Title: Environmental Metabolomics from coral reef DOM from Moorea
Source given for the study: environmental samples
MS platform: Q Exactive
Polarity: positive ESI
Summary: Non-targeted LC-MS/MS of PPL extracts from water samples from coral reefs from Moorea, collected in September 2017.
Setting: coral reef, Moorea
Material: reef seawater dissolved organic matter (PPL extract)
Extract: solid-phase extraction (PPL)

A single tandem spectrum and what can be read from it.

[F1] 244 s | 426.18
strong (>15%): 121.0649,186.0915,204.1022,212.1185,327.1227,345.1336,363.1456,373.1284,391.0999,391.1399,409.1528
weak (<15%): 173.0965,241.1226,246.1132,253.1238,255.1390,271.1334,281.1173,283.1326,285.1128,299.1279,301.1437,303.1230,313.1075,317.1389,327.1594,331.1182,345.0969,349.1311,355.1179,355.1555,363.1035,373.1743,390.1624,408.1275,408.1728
By mass alone: 121.0649 C8H9O+.
